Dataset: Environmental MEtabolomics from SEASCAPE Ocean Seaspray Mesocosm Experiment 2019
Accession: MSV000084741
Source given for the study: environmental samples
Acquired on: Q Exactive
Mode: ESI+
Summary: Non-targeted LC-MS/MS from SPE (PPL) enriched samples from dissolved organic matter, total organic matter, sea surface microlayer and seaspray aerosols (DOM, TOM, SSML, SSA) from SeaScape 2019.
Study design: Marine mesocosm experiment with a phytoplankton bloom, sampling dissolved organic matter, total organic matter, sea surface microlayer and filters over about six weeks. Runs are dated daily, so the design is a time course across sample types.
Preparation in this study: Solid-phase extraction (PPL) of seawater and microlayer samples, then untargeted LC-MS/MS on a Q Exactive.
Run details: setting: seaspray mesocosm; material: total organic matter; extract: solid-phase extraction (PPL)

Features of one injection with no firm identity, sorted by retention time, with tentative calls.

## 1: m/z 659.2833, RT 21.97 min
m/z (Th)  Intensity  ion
483.2276  106
509.2099  641
510.2173  159  C34H28N3O2+ (C3H12NNaO4 lost)
527.2221  999
541.2393  262
542.2464  543
585.2526  162
627.2844  90
628.2921  547
629.2991  200
Call: C37H40N4NaO6+; most likely C37H40N4O6 as [M+Na]+. No structure assigned. This ion alone may not settle the call. (p = 0.86)

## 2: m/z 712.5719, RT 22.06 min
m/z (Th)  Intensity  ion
144.1020  230  C7H14NO2+
162.1125  54  C7H16NO3+
236.1493  999  C10H22NO5+
454.3525  252  C26H48NO5+
458.3481  194  C25H48NO6+
472.3634  547  C26H50NO6+
473.3656  59
476.3580  619  C25H50NO7+
477.3632  74
712.5711  134  C41H78NO8+ (precursor)
Call: Tentative composition C41H78NO8+. (p = 0.58)

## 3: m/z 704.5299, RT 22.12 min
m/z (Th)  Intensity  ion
83.0855  87  C6H11+
184.0736  123  C9H12O4+•
236.1489  302  C10H22NO5+
244.2264  208  C14H30NO2+
254.2848  92  C17H36N+
266.2841  868  C18H36N+
284.2947  999  C18H38NO+
474.3797  138  C26H52NO6+
492.4777  153  C32H62NO2+
510.4866  557  C32H64NO3+ (C6H10O7 lost)
Call: Tentatively Alpha-Galactouronosylceramide II, CCCCCCCCCCCCCCCC(O)C(COC1OC(C(=O)O)C(O)C(O)C1O)NC(=O)C(O)CCCCCCCCCCCC or a related isomer (C38H73NO10, [M+H]+). Class: Sphingolipids. (p = 0.62).
Candidates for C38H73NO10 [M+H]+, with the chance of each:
- Alpha-Galactouronosylceramide II, CCCCCCCCCCCCCCCC(O)C(COC1OC(C(=O)O)C(O)C(O)C1O)NC(=O)C(O)CCCCCCCCCCCC 62%
- something else 38%

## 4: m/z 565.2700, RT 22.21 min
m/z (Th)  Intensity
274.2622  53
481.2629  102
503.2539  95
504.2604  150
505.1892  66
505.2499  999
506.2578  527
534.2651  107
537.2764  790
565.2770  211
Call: Mass differences fit CO to 537.2764, C2H4O2 to 505.2499.

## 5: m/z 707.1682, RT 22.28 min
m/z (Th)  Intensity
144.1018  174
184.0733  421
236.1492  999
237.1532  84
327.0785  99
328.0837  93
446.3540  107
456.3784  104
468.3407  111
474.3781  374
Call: Low-mass fragments fit 144.1018 C7H14NO2+.

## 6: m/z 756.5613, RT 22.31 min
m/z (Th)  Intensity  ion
60.0442  73  C2H6NO+
81.0697  154  C6H9+
95.0853  208  C7H11+
109.1010  142  C8H13+
123.1167  78  C9H15+
280.2991  85  C19H38N+
292.2999  899  C20H38N+
310.3103  999  C20H40NO+
544.5239  109
562.5369  446
Call: Tentatively CCCCC=CCCCCCCCCC(O)C(=O)NC(COC1OC(C(=O)O)C(O)C(O)C1O)C(O)CCCCCCCCCC=CCCCCCC or a related isomer (C42H77NO10, [M+H]+). A better scan would help confirm this. (p = 0.51).
Candidates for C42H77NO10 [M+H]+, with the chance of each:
- CCCCC=CCCCCCCCCC(O)C(=O)NC(COC1OC(C(=O)O)C(O)C(O)C1O)C(O)CCCCCCCCCC=CCCCCCC 16%
- something else 84%

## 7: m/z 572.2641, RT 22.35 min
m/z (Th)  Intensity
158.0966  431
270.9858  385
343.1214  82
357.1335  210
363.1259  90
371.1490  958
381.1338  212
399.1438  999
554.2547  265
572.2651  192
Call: Mass differences fit H2O to 554.2547. Low-mass fragments fit 158.0966 C11H12N+.

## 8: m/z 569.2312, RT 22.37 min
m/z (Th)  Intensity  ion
461.2316  79  C30H29N4O+ (C3H5ClO2 lost)
469.2152  99  C29H30ClN4+ (C4H4O3 lost)
481.1787  143  C29H26ClN4O+ (C4H8O2 lost)
495.1920  33
503.2446  34  C32H31N4O2+ (CH3ClO lost)
505.2710  28
534.2659  34
540.1933  46  C31H29ClN4O3+•
541.2360  309  C32H34ClN4O2+ (CO lost)
569.2312  999  C33H34ClN4O3+ (precursor)
Call: Tentative composition C33H34ClN4O3+. (p = 0.82).
Candidates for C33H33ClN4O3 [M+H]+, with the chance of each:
- COC(=O)Cc1c(C)nc2cc3nn2c1N1CCC(C)(C=CC=CCOc2ccc(Cl)cc2-c2cccc-3c2)CC1 15%
- something else 85%

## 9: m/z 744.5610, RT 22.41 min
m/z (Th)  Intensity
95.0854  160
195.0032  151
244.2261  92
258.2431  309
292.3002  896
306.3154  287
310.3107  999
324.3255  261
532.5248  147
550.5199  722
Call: Tentative formulas, best first: C41H78NO10+ 0.82. The first would be C41H77NO10 as [M+H]+. Under C41H78NO10+: fragments: 550.5199 C35H68NO3+, 324.3255 C21H42NO+, 310.3107 C20H40NO+, 306.3154 C21H40N+, 292.3002 C20H38N+, 258.2431 C15H32NO2+, 244.2261 C14H30NO2+, 95.0854 C7H11+.

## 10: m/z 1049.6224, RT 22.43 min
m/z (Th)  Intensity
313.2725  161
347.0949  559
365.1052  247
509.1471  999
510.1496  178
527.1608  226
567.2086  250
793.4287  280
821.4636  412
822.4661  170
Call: No confident match or formula.

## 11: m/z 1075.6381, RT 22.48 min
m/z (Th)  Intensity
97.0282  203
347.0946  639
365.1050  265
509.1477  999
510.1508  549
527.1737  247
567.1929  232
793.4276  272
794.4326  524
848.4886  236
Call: Low-mass fragments fit 97.0282 C5H5O2+.

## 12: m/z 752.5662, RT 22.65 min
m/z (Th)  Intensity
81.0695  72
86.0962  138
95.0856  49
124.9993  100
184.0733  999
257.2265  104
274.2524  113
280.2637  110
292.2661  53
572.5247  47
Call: Low-mass fragments fit 86.0962 C5H12N+, 81.0695 C6H9+.

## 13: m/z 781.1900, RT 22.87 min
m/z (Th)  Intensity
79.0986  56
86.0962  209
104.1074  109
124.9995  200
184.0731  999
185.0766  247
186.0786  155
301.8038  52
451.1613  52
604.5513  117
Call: Low-mass fragments fit 104.1074 C5H14NO+, 86.0962 C5H12N+.

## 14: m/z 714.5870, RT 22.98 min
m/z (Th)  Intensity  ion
144.1019  235  C7H14NO2+
202.1434  62  C10H20NO3+
236.1493  999  C10H22NO5+
237.1527  86
456.3681  207  C26H50NO5+
458.3474  156  C25H48NO6+
474.3788  506  C26H52NO6+
475.3823  122
476.3582  539  C25H50NO7+
477.3612  124
Call: Tentative composition C41H80NO8+.

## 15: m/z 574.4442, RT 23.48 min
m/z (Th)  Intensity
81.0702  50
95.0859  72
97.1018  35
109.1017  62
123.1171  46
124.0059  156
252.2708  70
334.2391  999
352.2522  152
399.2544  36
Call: Tentative composition C33H61NNaO5+. A better scan would help confirm this.

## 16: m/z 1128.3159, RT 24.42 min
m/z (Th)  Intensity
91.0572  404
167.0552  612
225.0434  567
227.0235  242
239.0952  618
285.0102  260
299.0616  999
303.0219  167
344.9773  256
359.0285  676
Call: Likely siloxane background ion. (p = 0.95)

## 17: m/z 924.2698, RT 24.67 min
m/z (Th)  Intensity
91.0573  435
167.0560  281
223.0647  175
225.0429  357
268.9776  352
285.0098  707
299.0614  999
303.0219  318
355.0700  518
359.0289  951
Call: Likely siloxane background ion. (p = 0.95)

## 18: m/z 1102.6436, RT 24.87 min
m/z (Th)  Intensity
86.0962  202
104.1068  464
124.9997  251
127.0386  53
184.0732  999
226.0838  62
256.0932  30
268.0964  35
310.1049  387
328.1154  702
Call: Low-mass fragments fit 127.0386 C6H7O3+, 104.1068 C5H14NO+, 86.0962 C5H12N+. Commonly read as 104.1068 (choline), though other structures fit.

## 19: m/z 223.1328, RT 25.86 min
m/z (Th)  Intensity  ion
135.0799  310  C9H11O+ (C4H8O2 lost)
163.0746  316  C10H11O2+ (C3H8O lost)
163.1110  351  C11H15O+ (C2H4O2 lost)
177.0902  302  C11H13O2+ (C2H6O lost)
177.1272  390  C12H17O+ (CH2O2 lost)
195.0800  321
195.1165  384
205.0854  251
205.1219  326  C13H17O2+ (H2O lost)
223.1327  999  C13H19O3+ (precursor)
Call: C13H19O3+; most likely C13H18O3 as [M+H]+. No structure assigned. (p = 0.72)

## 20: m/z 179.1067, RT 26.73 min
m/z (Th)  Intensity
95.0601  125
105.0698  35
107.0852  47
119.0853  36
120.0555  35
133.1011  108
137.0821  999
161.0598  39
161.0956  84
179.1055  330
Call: Ion formula C11H15O2+; adduct and structure open. Much of the strong signal is not assigned to this ion.
